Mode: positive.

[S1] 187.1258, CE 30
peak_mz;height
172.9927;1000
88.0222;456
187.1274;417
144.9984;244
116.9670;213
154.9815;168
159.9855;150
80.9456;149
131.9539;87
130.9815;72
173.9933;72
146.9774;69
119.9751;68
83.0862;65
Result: Ion C9H19N2S+, likely [M+H]+ of C9H18N2S; structure open. Some main peaks are unassigned, so the spectrum may be mixed. The spectrum may be mixed. RT 21.0 min.

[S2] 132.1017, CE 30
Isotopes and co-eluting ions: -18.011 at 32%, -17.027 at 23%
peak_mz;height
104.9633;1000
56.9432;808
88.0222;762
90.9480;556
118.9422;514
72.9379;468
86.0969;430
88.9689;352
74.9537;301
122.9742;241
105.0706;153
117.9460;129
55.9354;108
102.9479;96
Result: Neutral losses: CH2O2 to 86.0969. The ion is C6H14NO2+. Some main peaks are unassigned, so the spectrum may be mixed. RT 21.0 min.

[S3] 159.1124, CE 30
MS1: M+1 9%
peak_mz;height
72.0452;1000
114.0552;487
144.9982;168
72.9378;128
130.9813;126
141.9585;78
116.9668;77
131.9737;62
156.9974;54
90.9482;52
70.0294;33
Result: Neutral losses: C2H7N to 114.0552. Tentatively N,N-dimethylmorpholine-4-carboxamide, CN(C)C(=O)N1CCOCC1 or a related isomer (C7H14N2O2, [M+H]+). Estimated probability 0.51. RT 21.0 min.
Chance of each structure for C7H14N2O2 [M+H]+: N,N-dimethylmorpholine-4-carboxamide, CN(C)C(=O)N1CCOCC1, p=48%; something else, p=52%

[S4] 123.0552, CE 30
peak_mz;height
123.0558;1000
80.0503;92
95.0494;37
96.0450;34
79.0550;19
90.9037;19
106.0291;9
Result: Neutral losses: HCN to 96.0450, HNCO to 80.0503. Tentatively Nicotinamide, NC(=O)c1cccnc1 (C6H6N2O, [M+H]+). Estimated probability 0.55. RT 21.0 min.
Chance of each structure for C6H6N2O [M+H]+: Nicotinamide, NC(=O)c1cccnc1, p=55%; Isonicotinamide, NC(=O)c1ccncc1, p=5%; something else, p=40%

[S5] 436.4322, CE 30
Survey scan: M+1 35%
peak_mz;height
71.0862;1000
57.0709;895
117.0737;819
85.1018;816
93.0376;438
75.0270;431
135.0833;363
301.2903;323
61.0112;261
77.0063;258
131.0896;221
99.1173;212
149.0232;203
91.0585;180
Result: Low-mass fragments fit 99.1173 C7H15+, 85.1018 C6H13+, 71.0862 C5H11+. No formula scored well. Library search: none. RT 21.0 min.

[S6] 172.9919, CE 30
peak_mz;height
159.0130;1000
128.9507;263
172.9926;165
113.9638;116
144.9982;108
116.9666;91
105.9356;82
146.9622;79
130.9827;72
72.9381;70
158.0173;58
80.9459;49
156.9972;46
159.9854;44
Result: Reads as inorganic or metal-containing ion. Estimated probability 0.80. RT 21.0 min.

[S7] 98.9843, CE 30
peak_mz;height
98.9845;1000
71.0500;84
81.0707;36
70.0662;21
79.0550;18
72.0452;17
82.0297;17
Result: No formula scored well. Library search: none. RT 21.0 min.

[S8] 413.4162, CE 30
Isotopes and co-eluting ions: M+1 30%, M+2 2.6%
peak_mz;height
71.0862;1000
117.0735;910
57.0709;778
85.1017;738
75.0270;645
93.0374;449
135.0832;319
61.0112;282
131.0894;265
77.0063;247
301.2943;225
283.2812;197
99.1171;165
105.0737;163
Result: Low-mass fragments fit 99.1171 C7H15+, 85.1017 C6H13+, 71.0862 C5H11+. No formula scored well. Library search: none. RT 21.0 min.

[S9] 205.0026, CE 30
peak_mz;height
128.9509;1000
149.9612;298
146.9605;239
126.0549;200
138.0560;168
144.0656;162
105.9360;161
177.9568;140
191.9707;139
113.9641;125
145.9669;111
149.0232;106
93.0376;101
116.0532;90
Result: Reads as inorganic or metal-containing ion. Estimated probability 0.80. RT 21.0 min.

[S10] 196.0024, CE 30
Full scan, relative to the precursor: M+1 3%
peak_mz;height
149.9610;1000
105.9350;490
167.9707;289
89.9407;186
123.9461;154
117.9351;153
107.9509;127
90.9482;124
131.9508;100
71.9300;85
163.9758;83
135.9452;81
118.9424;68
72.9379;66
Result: Reads as inorganic or metal-containing ion. Estimated probability 0.80. RT 21.0 min.

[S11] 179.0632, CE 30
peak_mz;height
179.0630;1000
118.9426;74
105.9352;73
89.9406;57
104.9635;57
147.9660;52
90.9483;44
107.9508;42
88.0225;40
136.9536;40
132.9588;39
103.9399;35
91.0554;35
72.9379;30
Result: Reads as inorganic or metal-containing ion. Estimated probability 0.80. RT 21.0 min.

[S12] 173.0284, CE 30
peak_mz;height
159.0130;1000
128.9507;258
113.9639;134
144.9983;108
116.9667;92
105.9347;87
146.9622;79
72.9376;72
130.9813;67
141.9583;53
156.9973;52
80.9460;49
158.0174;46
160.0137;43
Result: Reads as inorganic or metal-containing ion. Estimated probability 0.80. RT 21.0 min.

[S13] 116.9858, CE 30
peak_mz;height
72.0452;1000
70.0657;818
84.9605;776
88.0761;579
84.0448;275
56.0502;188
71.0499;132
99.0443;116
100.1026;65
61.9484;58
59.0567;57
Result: Neutral losses: CH4O to 84.9605. No formula scored well. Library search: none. RT 21.0 min.

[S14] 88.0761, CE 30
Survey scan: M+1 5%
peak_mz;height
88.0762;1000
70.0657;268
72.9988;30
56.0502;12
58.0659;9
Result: Neutral losses: H2O to 70.0657. The ion is C4H10NO+. Estimated probability 0.92. RT 21.1 min.
Chance of each structure: Diethanolamine, OCCNCCO as [M+H-H2O]+, p=28%; 1,2-dimethylaziridin-2-ol, CN1CC1(C)O as [M+H]+, p=5%; 2-(1-Aziridinyl)ethanol, OCCN1CC1 as [M+H]+, p=4%; something else, p=63%

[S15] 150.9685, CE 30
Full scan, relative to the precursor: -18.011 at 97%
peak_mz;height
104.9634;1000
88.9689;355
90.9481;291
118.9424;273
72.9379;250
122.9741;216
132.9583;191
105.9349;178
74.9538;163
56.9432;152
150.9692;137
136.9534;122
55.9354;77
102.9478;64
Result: Reads as inorganic or metal-containing ion. Estimated probability 0.80. RT 21.1 min.

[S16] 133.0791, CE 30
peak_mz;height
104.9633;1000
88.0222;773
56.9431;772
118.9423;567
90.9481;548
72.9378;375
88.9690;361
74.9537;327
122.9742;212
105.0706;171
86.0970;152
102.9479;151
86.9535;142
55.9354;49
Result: Neutral losses: C2H7N to 88.0222. Tentative composition C5H13N2S+. Some main peaks are unassigned, so the spectrum may be mixed. The spectrum may be mixed. RT 21.1 min.

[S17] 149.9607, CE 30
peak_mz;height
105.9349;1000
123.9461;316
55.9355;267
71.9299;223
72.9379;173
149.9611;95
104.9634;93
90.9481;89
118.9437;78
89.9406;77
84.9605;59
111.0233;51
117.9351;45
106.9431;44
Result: Reads as inorganic or metal-containing ion. Estimated probability 0.80. RT 21.1 min.

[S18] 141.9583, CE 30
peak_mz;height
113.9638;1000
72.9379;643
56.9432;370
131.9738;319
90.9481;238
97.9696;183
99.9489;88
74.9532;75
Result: Reads as inorganic or metal-containing ion. Estimated probability 0.80. RT 21.1 min.

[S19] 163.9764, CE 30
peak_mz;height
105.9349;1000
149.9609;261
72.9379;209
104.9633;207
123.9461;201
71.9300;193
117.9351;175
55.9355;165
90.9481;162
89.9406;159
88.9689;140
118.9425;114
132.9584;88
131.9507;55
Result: Reads as inorganic or metal-containing ion. Estimated probability 0.80. RT 21.1 min.

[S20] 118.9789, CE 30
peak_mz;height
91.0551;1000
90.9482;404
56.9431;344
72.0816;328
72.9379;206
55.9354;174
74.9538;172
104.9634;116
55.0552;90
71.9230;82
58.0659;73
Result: Reads as inorganic or metal-containing ion. Estimated probability 0.80. RT 21.1 min.

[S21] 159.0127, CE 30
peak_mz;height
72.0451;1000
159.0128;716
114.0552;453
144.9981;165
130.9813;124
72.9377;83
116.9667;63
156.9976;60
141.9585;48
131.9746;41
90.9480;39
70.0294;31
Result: Reads as inorganic or metal-containing ion. A better scan would help confirm this. Estimated probability 0.78. RT 21.1 min.

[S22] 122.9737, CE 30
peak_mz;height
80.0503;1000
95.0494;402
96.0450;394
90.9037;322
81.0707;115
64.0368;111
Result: No formula scored well. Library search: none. RT 21.1 min.

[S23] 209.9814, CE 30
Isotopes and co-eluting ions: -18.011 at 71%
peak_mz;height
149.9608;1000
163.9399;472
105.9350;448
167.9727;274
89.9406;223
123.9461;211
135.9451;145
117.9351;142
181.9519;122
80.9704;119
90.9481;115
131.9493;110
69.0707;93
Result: Reads as inorganic or metal-containing ion. Estimated probability 0.80. RT 21.1 min.

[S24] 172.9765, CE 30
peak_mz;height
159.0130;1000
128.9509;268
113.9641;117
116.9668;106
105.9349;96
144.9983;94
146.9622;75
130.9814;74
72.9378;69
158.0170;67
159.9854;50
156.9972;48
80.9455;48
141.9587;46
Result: Reads as inorganic or metal-containing ion. Estimated probability 0.80. RT 21.1 min.

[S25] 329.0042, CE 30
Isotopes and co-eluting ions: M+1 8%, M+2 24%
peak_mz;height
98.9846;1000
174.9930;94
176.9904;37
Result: Tentative composition C9H19Cl3O4P+. What was isolated is the M+2 isotope of that ion. Estimated probability 0.86. RT 21.1 min.

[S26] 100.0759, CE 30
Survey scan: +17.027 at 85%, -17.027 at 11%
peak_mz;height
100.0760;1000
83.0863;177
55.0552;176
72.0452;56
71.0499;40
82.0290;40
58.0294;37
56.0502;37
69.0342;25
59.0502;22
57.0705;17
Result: Neutral losses: C2H4 to 72.0452, CH5N to 69.0342, C3H6 to 58.0294, CH3NO to 55.0552. Tentative composition C5H10NO+. Estimated probability 0.85. RT 21.1 min.

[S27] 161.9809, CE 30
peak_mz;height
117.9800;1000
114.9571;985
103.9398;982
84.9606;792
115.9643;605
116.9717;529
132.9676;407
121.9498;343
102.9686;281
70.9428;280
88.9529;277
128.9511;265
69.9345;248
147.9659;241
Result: Reads as inorganic or metal-containing ion. Estimated probability 0.80. RT 21.1 min.

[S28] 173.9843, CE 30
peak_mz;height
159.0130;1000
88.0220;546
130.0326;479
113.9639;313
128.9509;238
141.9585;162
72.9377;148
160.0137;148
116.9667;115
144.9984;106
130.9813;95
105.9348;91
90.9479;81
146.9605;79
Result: Reads as inorganic or metal-containing ion. Estimated probability 0.80. RT 21.1 min.

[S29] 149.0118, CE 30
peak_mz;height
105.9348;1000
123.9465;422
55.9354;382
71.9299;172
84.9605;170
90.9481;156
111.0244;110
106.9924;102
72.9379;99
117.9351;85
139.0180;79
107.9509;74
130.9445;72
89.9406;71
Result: Reads as inorganic or metal-containing ion. Estimated probability 0.80. RT 21.1 min.

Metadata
Source: Homo sapiens
Acquired on: Agilent 6545 QTOF
Preparation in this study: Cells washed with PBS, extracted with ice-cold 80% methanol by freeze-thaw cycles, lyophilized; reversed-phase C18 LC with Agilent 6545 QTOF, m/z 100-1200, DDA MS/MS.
Run details: extract: 80% methanol; strain: MDA-MB-231; genotype: KDM2B knockdown (shKDM2B); material: breast cancer cells; chromatography: Reversed phase; Agilent InfityLab Poroshell 120 SB-C18 (100 x 2.1mm, 2.7um)
Data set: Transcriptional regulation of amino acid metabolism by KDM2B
